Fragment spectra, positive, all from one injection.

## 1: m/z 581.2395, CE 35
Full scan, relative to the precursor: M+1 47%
TALL: 241.0967 [C14H13N2O2+] / 253.0966 [C15H13N2O2+] / 283.1071 [C16H15N2O3+] / 295.1072 [C17H15N2O3+] / 297.1229 [C17H17N2O3+]
MEDIUM: 89.0593 / 225.1017 [C14H13N2O+] / 255.1121 [C15H15N2O2+] / 463.2117 [C29H27N4O2+] / 581.2381 [C33H33N4O6+ precursor]
SHORT: 69.0695 [C5H9+] / 81.0695 [C6H9+] / 95.0852 [C7H11+] / 213.1017 [C13H13N2O+] / 226.0733 / 227.1175 [C14H15N2O+] / 229.0965 [C13H13N2O2+] / 237.1016 [C15H13N2O+] / 240.0887 / 251.1174 [C16H15N2O+] / 299.1386 [C17H19N2O3+] / 537.2480 [C32H33N4O4+ (CO2 lost)]
-> Tentative composition C33H33N4O6+. Estimated probability 0.56. Eluted at 79 s.

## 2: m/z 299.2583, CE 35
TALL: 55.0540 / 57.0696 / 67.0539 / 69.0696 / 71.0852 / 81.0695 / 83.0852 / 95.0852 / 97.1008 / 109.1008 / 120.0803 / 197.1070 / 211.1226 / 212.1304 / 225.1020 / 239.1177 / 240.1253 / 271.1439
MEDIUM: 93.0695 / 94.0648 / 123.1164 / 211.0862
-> Low-mass fragments fit 123.1164 C9H15+, 109.1008 C8H13+, 97.1008 C7H13+, 95.0852 C7H11+, 94.0648 C6H8N+, 93.0695 C7H9+, 83.0852 C6H11+, 81.0695 C6H9+, 71.0852 C5H11+, 69.0696 C5H9+, 67.0539 C5H7+, 57.0696 C4H9+, 55.0540 C4H7+. The spectrum may be mixed. Eluted at 79 s.

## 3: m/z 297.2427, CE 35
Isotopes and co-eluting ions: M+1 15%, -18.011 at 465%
TALL: 55.0540 [C4H7+] / 65.0383 [C5H5+] / 66.0416 / 67.0539 [C5H7+] / 69.0695 [C5H9+] / 81.0695 [C6H9+] / 83.0851 [C6H11+] / 93.0695 [C7H9+] / 95.0851 [C7H11+] / 107.0850 [C8H11+] / 108.0439 / 109.1008 [C8H13+] / 134.0596 / 135.0629 / 137.0784
MEDIUM: 79.0539 [C6H7+] / 89.0592 / 94.0602 / 97.1009 [C7H13+] / 109.0473 / 135.1164 [C10H15+] / 136.0752
-> Composition C18H33O3+; not identified further. Estimated probability 1.00. Eluted at 80 s.

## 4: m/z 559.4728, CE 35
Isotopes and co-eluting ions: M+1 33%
TALL: 81.0695 [C6H9+] / 95.0851 [C7H11+] / 559.4708 [C36H63O4+ precursor]
MEDIUM: 67.0539 [C5H7+] / 69.0695 [C5H9+] / 79.0538 [C6H7+] / 83.0851 [C6H11+] / 89.0593 / 93.0695 [C7H9+] / 97.1007 [C7H13+] / 105.0695 [C8H9+] / 107.0851 [C8H11+] / 109.1007 [C8H13+] / 119.0851 [C9H11+] / 121.1007 [C9H13+] / 123.1164 [C9H15+] / 131.0851 [C10H11+] / 133.1007 [C10H13+] / 135.1163 [C10H15+] / 147.1163 [C11H15+] / 149.1320 [C11H17+] / 161.1320 [C12H17+]
-> Tentative composition C36H63O4+. Estimated probability 0.82. Eluted at 80 s.

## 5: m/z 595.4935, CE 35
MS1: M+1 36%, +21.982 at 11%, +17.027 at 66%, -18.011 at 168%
TALL: 67.0539 [C5H7+] / 69.0696 [C5H9+] / 81.0695 [C6H9+] / 83.0852 [C6H11+] / 93.0695 [C7H9+] / 95.0852 [C7H11+] / 97.1008 [C7H13+] / 107.0851 [C8H11+] / 109.1008 [C8H13+] / 121.1008 [C9H13+] / 139.1112 [C9H15O+] / 279.2310 [C18H31O2+] / 391.3562 [C26H47O2+] / 559.4710 [C36H63O4+ (2 H2O lost)] / 577.4799 [C36H65O5+ (H2O lost)]
MEDIUM: 79.0539 [C6H7+] / 105.0695 [C8H9+] / 111.1163 [C8H15+] / 133.1008 [C10H13+] / 135.1164 [C10H15+] / 203.1274 [C10H19O4+] / 435.3458 [C27H47O4+]
-> Tentative composition C36H67O6+. Eluted at 81 s.

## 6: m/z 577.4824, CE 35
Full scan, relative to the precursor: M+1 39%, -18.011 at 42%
TALL: 67.0539 [C5H7+] / 69.0695 [C5H9+] / 81.0695 [C6H9+] / 83.0852 [C6H11+] / 93.0695 [C7H9+] / 95.0852 [C7H11+] / 97.1008 [C7H13+] / 109.1008 [C8H13+] / 121.1008 [C9H13+] / 139.1113 [C9H15O+] / 203.1271 [C10H19O4+]
MEDIUM: 79.0539 [C6H7+] / 82.0729 / 107.0851 [C8H11+] / 111.1163 [C8H15+] / 119.0851 [C9H11+] / 123.1164 [C9H15+] / 147.1164 [C11H15+] / 279.2314 [C18H31O2+] / 280.2343 / 376.3647 / 560.4744
-> Tentatively the lipid FA 36:3;O4 (C36H66O6, [M+H-H2O]+). Estimated probability 0.64. Eluted at 81 s.

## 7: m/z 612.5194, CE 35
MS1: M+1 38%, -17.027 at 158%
TALL: 67.0539 [C5H7+] / 69.0695 [C5H9+] / 81.0695 [C6H9+] / 95.0851 [C7H11+] / 97.1008 [C7H13+] / 109.1007 [C8H13+] / 121.1008 [C9H13+] / 279.2313 [C18H31O2+]
MEDIUM: 83.0852 [C6H11+] / 93.0695 [C7H9+] / 107.0851 [C8H11+] / 119.0851 [C9H11+] / 123.1163 [C9H15+] / 135.1163 [C10H15+] / 139.1112 [C9H15O+] / 147.1162 [C11H15+] / 297.2420 [C18H33O3+] / 391.3562 [C26H47O2+] / 405.3716 [C27H49O2+] / 435.3460 / 559.4706 [C36H63O4+ (2 H2O + NH3 lost)] / 577.4802 [C36H65O5+ (H2O + NH3 lost)]
-> Likely the lipid FA 36:3;O4 (C36H66O6, [M+NH4]+). Estimated probability 0.80. Eluted at 81 s.

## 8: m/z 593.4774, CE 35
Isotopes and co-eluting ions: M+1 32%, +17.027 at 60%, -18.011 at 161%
TALL: 67.0540 [C5H7+] / 69.0696 [C5H9+] / 81.0695 [C6H9+] / 83.0852 [C6H11+] / 89.0593 / 93.0696 [C7H9+] / 95.0852 [C7H11+] / 97.1008 [C7H13+] / 107.0851 [C8H11+] / 109.1007 [C8H13+] / 121.1007 [C9H13+] / 123.1163 [C9H15+] / 279.2312 [C18H31O2+] / 403.3564 [C27H47O2+] / 575.4654 [C36H63O5+ (H2O lost)]
MEDIUM: 79.0539 [C6H7+] / 119.0852 [C9H11+] / 135.1164 [C10H15+] / 139.1114 [C9H15O+] / 277.2159 [C18H29O2+] / 389.3408 [C26H45O2+] / 557.4551 [C36H61O4+ (2 H2O lost)]
-> Tentative composition C36H65O6+. Estimated probability 0.76. Eluted at 83 s.

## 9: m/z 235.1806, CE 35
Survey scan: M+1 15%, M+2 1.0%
TALL: 86.0961 [C5H12N+]
SHORT: 58.0649 [C3H8N+]
-> Ion C14H23N2O+, likely [M+H]+ of C14H22N2O; structure open. Estimated probability 0.99. Eluted at 83 s.

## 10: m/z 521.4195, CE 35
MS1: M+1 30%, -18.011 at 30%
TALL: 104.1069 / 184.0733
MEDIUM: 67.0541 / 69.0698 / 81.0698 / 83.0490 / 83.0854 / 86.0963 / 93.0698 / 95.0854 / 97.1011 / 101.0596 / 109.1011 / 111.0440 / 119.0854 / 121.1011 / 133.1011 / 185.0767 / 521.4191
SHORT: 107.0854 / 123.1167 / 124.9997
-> Tentative formulas, best first: C26H58N4O4P+ 0.31. Low-mass fragments fit 133.1011 C10H13+, 123.1167 C9H15+, 121.1011 C9H13+, 119.0854 C9H11+, 111.0440 C6H7O2+, 109.1011 C8H13+, 107.0854 C8H11+, 104.1069 C5H14NO+, 101.0596 C5H9O2+, 97.1011 C7H13+, 95.0854 C7H11+, 93.0698 C7H9+, 86.0963 C5H12N+, 83.0854 C6H11+, 83.0490 C5H7O+, 81.0698 C6H9+, 69.0698 C5H9+, 67.0541 C5H7+. Eluted at 83 s.

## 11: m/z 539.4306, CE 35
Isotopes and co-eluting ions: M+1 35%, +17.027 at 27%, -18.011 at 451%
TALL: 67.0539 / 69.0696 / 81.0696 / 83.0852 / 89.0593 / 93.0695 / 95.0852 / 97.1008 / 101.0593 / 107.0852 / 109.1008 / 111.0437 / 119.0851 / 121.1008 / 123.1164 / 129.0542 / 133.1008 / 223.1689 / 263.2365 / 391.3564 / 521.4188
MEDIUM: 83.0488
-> Precursor loses H2O to 521.4188. Low-mass fragments fit 133.1008 C10H13+, 129.0542 C6H9O3+, 123.1164 C9H15+, 121.1008 C9H13+, 119.0851 C9H11+, 111.0437 C6H7O2+, 109.1008 C8H13+, 107.0852 C8H11+, 101.0593 C5H9O2+, 97.1008 C7H13+, 95.0852 C7H11+, 93.0695 C7H9+, 89.0593 C4H9O2+, 83.0852 C6H11+, 83.0488 C5H7O+, 81.0696 C6H9+, 69.0696 C5H9+, 67.0539 C5H7+. Eluted at 85 s.

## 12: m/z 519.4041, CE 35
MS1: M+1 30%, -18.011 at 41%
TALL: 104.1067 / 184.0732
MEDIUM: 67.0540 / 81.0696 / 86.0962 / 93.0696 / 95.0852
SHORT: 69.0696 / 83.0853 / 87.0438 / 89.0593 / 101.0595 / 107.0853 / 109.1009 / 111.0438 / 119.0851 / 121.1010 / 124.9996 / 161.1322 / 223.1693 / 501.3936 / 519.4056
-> Low-mass fragments fit 161.1322 C12H17+, 121.1010 C9H13+, 119.0851 C9H11+, 111.0438 C6H7O2+, 109.1009 C8H13+, 107.0853 C8H11+, 104.1067 C5H14NO+, 101.0595 C5H9O2+, 95.0852 C7H11+, 93.0696 C7H9+, 89.0593 C4H9O2+, 87.0438 C4H7O2+, 86.0962 C5H12N+, 83.0853 C6H11+, 81.0696 C6H9+, 69.0696 C5H9+, 67.0540 C5H7+. Eluted at 85 s.

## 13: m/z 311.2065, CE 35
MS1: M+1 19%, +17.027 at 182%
TALL: 59.0489 [C3H7O+] / 89.0593 [C4H9O2+]
MEDIUM: 55.0540 [C4H7+] / 57.0696 [C4H9+] / 69.0696 [C5H9+] / 81.0332 [C5H5O+] / 95.0851 [C7H11+] / 103.0750 [C5H11O2+] / 133.0854 [C6H13O3+] / 155.0698 [C8H11O3+] / 219.0567
SHORT: 67.0539 [C5H7+] / 81.0696 [C6H9+] / 87.0438 [C4H7O2+] / 91.0539 [C7H7+] / 93.0698 [C7H9+] / 95.0489 [C6H7O+] / 97.1009 [C7H13+] / 109.1010 [C8H13+] / 111.0437 [C6H7O2+] / 147.1009 [C7H15O3+] / 209.1167 [C12H17O3+]
-> Ion C14H31O7+, likely [M+H]+ of C14H30O7; structure open. Class: Organooxygen compounds. Estimated probability 0.77. Eluted at 86 s.
Possible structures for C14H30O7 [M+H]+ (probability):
  COCCOCCOCCOCCOCCOCCOC (11%)
  OCCOCCOCCCOCCCOCCOCCO (4%)
  other (85%)

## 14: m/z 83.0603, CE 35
TALL: 42.0336 [C2H4N+ (C2H3N lost)]
MEDIUM: 83.0600 [C4H7N2+ precursor]
SHORT: 56.0492 [C3H6N+ (HCN lost)]
-> Composition C4H7N2+; not identified further. Estimated probability 0.99. Eluted at 86 s.

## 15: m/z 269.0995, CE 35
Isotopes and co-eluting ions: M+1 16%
TALL: 241.0676 [C15H13OS+ (C2H4 lost)] / 269.0986 [C17H17OS+ precursor]
MEDIUM: 104.9919 / 185.0411 [C12H9S+ (C5H8O lost)] / 213.0362 [C13H9OS+ (C4H8 lost)]
SHORT: 55.0540 [C4H7+] / 67.0540 [C5H7+] / 69.0694 [C5H9+] / 79.0540 [C6H7+] / 81.0696 [C6H9+] / 91.0539 [C7H7+] / 93.0695 [C7H9+] / 95.0852 [C7H11+] / 108.0253 / 121.1008 [C9H13+] / 135.0800 [C9H11O+] / 181.0828 / 184.0334 [C12H8S+•] / 197.0410 [C13H9S+ (C4H8O lost)] / 225.0357 [C14H9OS+ (C3H8 lost)] / 240.0604 [C15H12OS+•] / 267.1245
-> [M+H]+ of C17H16OS; probably 2,4-Diethyl-thioxanthen-9-one, CCc1cc(CC)c2sc3ccccc3c(=O)c2c1 or a near isomer. Estimated probability 0.86. Eluted at 88 s.
Possible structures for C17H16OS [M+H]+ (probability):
  2,4-Diethyl-thioxanthen-9-one, CCc1cc(CC)c2sc3ccccc3c(=O)c2c1 (40%)
  1,2-diethylthioxanthen-9-one, CCc1ccc2sc3ccccc3c(=O)c2c1CC (5%)
  2,7-diethylthioxanthen-9-one, CCc1ccc2sc3ccc(CC)cc3c(=O)c2c1 (3%)
  1,4-diethylthioxanthen-9-one, CCc1ccc(CC)c2c(=O)c3ccccc3sc12 (3%)
  other (49%)

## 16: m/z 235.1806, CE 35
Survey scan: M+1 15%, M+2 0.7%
TALL: 86.0961 [C5H12N+]
SHORT: 58.0649 [C3H8N+]
-> Ion C14H23N2O+, likely [M+H]+ of C14H22N2O; structure open. Estimated probability 0.99. Eluted at 88 s.

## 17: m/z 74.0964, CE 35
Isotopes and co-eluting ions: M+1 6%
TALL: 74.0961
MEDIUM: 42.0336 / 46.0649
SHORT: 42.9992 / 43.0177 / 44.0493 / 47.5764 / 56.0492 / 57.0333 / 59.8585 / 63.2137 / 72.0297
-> Composition C4H12N+; not identified further. Eluted at 89 s.

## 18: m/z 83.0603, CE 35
TALL: 42.0337 [C2H4N+ (C2H3N lost)]
MEDIUM: 83.0600 [C4H7N2+ precursor]
SHORT: 56.0492 [C3H6N+ (HCN lost)]
-> Composition C4H7N2+; not identified further. Estimated probability 0.99. Eluted at 91 s.

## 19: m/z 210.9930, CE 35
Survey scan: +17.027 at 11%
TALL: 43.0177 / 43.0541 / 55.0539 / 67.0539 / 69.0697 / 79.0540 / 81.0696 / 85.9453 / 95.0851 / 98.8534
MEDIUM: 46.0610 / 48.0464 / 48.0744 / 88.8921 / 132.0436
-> No confident match or formula. Eluted at 93 s.

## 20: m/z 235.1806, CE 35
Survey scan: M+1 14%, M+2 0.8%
TALL: 86.0961 [C5H12N+]
SHORT: 58.0649 [C3H8N+]
-> Ion C14H23N2O+, likely [M+H]+ of C14H22N2O; structure open. Estimated probability 0.99. Eluted at 94 s.

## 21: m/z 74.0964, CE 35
TALL: 74.0961 [C4H12N+ precursor]
MEDIUM: 42.0336 / 46.0649 [C2H8N+ (C2H4 lost)]
SHORT: 41.7459 / 43.0176 / 44.0493 [C2H6N+ (C2H6 lost)] / 45.8760 / 48.0740 / 50.7258 / 56.0493 / 57.8687
-> Composition C4H12N+; not identified further. Class: Organonitrogen compounds. May be an in-source fragment. Estimated probability 0.99. Eluted at 95 s.

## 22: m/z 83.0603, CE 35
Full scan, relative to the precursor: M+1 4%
TALL: 42.0336 [C2H4N+ (C2H3N lost)] / 83.0600 [C4H7N2+ precursor]
SHORT: 56.0492 [C3H6N+ (HCN lost)]
-> Composition C4H7N2+; not identified further. Estimated probability 0.99. Eluted at 95 s.

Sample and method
Source: Homo sapiens
Acquired on: Thermo Orbitrap Fusion Lumos Tribrid
Sample: material: bone marrow serum; method: HILIC positive; treatment: CD19 CAR T cell therapy; time: day 28 after CAR T infusion; clinical group: leukemia, short-term responder to CD19 CAR T therapy; outcome: Short term responders
Title: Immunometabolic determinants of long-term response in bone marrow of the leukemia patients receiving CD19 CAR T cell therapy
